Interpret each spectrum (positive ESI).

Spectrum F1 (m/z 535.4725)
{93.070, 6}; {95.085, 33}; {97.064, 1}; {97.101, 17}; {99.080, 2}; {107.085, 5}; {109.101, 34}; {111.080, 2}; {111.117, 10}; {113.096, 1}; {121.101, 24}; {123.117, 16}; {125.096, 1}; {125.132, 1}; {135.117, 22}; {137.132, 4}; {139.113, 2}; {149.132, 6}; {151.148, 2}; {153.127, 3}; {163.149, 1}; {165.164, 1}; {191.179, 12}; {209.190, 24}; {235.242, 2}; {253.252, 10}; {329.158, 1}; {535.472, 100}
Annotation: Best ion formula, uncertain: C34H63O4+. Observed at 1077 s.
Peak formulas, by exact mass: 93.070 C7H9+; 95.085 C7H11+; 97.101 C7H13+; 99.080 C6H11O+; 107.085 C8H11+; 109.101 C8H13+; 111.080 C7H11O+; 111.117 C8H15+; 121.101 C9H13+; 123.117 C9H15+; 125.132 C9H17+; 135.117 C10H15+; 137.132 C10H17+; 139.113 C9H15O+; 149.132 C11H17+; 151.148 C11H19+; 153.127 C10H17O+; 191.179 C14H23+; 209.190 C14H25O+; 235.242 C17H31+; 253.252 C17H33O+; 535.472 precursor

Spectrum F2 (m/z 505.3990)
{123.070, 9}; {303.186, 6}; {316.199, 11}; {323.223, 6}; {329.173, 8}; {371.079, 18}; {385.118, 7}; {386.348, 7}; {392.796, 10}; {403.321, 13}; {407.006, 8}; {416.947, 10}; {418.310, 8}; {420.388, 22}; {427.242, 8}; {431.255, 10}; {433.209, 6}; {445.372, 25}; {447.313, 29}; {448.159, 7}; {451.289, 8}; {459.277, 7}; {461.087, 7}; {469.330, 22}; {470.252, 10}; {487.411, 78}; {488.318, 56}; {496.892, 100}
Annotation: Best ion formula, uncertain: C30H53N2O4+. This scan alone may not settle the call. Much of the strong signal is not assigned to this ion. Observed at 1069 s.

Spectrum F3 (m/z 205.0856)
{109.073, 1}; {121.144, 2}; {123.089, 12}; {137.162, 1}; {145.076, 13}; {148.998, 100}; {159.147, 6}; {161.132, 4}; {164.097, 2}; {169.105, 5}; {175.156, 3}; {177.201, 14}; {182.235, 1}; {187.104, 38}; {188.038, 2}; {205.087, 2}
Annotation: Best ion formula, uncertain: C12H13O3+. This scan alone may not settle the call. Much of the strong signal is not assigned to this ion. Observed at 1099 s.

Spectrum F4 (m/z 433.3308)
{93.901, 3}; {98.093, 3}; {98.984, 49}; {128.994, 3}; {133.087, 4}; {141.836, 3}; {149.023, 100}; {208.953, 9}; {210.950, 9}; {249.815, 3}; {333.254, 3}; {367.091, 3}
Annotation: Best ion formula, uncertain: C27H45O4+. Observed at 1061 s.
Ranked candidates for C27H44O4 [M+H]+: 2-O-decyl 1-O-nonyl benzene-1,2-dicarboxylate, CCCCCCCCCCOC(=O)c1ccccc1C(=O)OCCCCCCCCC: 0.16; none of these: 0.84
Peak formulas, by exact mass: 149.023 C8H5O3+

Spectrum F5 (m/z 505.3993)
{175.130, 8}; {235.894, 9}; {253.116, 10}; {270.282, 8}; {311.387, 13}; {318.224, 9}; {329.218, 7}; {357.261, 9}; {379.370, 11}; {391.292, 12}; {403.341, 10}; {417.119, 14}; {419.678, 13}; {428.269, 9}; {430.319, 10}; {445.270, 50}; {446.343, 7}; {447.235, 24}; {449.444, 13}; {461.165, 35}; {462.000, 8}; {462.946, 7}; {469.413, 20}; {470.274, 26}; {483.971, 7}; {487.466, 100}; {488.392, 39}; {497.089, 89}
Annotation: Best ion formula, uncertain: C30H53N2O4+. This scan alone may not settle the call. Much of the strong signal is not assigned to this ion. Observed at 1099 s.

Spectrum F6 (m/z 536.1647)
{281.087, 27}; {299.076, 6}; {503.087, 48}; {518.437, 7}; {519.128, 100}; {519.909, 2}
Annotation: Likely siloxane background ion. This scan alone may not settle the call. Observed at 1115 s.

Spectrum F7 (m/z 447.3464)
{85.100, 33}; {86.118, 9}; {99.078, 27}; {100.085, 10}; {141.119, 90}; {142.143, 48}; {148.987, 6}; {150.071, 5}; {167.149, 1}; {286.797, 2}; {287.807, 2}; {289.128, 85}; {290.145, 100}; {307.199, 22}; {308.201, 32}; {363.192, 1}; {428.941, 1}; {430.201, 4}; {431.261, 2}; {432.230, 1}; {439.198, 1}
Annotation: Best ion formula, uncertain: C28H47O4+. This scan alone may not settle the call. Much of the strong signal is not assigned to this ion. Observed at 1106 s.

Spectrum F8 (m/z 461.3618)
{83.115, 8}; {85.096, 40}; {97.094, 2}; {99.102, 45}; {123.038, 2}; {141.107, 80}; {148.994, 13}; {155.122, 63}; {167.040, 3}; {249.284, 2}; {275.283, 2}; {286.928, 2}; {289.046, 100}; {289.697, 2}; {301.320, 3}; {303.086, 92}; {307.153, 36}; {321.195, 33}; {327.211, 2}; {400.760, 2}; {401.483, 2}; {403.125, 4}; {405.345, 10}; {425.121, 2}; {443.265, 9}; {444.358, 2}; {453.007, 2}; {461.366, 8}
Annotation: Best ion formula, uncertain: C29H49O4+. This scan alone may not settle the call. Much of the strong signal is not assigned to this ion. Observed at 1080 s.

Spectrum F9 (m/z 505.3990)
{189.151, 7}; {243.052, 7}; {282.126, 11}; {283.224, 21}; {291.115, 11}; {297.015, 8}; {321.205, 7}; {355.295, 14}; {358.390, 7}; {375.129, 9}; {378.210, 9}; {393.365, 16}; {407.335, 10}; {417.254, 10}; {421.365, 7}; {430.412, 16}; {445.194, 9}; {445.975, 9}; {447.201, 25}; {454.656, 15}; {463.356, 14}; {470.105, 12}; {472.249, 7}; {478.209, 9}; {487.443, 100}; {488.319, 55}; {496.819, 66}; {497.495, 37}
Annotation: Best ion formula, uncertain: C30H53N2O4+. This scan alone may not settle the call. Observed at 1111 s.

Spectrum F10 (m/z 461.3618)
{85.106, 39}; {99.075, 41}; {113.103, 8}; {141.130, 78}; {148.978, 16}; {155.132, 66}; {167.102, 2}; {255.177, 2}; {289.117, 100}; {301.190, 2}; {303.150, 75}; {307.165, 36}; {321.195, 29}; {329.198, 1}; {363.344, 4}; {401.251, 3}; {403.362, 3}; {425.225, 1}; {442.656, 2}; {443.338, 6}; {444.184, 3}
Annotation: Ion formula C29H49O4+; adduct and structure open. This scan alone may not settle the call. Much of the strong signal is not assigned to this ion. Observed at 1057 s.

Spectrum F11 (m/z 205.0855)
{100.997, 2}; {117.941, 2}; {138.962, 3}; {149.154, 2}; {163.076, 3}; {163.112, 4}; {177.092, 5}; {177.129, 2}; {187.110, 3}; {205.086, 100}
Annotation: Best ion formula, uncertain: C12H13O3+. Observed at 1079 s.

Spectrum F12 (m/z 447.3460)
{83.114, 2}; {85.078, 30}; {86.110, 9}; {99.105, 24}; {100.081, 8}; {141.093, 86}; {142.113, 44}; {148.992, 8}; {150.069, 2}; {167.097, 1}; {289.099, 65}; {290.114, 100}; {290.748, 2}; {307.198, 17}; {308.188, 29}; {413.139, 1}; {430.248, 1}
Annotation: Best ion formula, uncertain: C28H47O4+. This scan alone may not settle the call. Much of the strong signal is not assigned to this ion. Observed at 1075 s.

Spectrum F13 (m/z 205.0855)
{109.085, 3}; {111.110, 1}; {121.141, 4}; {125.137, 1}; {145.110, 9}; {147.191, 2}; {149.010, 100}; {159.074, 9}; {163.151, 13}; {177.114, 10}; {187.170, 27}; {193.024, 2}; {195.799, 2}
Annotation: Best ion formula, uncertain: C12H13O3+. This scan alone may not settle the call. Much of the strong signal is not assigned to this ion. Observed at 1120 s.

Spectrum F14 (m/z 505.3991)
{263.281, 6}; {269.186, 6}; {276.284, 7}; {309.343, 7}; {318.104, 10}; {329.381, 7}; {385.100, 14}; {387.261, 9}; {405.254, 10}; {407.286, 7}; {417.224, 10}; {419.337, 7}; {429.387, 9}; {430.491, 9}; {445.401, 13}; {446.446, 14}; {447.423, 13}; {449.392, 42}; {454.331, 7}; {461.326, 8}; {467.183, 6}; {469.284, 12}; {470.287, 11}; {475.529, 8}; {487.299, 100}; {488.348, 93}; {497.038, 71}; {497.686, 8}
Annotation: Best ion formula, uncertain: C30H53N2O4+. This scan alone may not settle the call. Much of the strong signal is not assigned to this ion. Observed at 1089 s.

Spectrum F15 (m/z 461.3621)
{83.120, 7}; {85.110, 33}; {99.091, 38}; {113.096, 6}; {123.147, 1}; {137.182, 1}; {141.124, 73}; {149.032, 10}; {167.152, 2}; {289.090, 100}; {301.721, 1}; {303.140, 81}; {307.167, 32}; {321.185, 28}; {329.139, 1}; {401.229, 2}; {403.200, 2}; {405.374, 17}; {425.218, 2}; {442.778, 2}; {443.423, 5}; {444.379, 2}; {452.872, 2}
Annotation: Best ion formula, uncertain: C29H49O4+. This scan alone may not settle the call. Much of the strong signal is not assigned to this ion. Observed at 1101 s.

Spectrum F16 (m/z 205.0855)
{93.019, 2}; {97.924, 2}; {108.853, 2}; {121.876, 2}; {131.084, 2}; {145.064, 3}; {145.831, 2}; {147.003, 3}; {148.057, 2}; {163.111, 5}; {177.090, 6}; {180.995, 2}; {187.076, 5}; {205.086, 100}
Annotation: Best ion formula, uncertain: C12H13O3+. Observed at 1069 s.

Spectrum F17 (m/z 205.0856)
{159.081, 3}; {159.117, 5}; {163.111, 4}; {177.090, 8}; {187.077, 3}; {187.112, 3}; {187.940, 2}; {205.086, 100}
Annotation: Best ion formula, uncertain: C12H13O3+. Observed at 1099 s.
Peak formulas, by exact mass: 159.081 C11H11O+ (loss of CH2O2); 177.090 C11H13O2+ (loss of CO); 187.077 C12H11O2+ (loss of H2O); 205.086 precursor

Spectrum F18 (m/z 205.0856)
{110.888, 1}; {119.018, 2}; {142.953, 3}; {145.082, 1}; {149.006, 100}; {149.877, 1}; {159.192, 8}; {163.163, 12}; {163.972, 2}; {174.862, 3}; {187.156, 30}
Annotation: Best ion formula, uncertain: C12H13O3+. This scan alone may not settle the call. Much of the strong signal is not assigned to this ion. Observed at 1090 s.

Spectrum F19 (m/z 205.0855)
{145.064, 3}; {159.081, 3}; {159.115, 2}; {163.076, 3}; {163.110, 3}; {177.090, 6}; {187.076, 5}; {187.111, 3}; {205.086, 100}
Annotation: Best ion formula, uncertain: C12H13O3+. Observed at 1120 s.

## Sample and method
Species: Homo sapiens
Acquired on: LTQ Velos ETD
Study design: Cerebrospinal fluid from patients with undiagnosed diseases, their relatives and a reference population of people with no known metabolic disease was analysed by lipidomics and metabolomics. Each patient is compared against the reference population to find outlying metabolites and lipids.
Clinical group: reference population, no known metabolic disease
Material: cerebrospinal fluid
Method: LC-MS/MS lipidomics, positive mode
Project: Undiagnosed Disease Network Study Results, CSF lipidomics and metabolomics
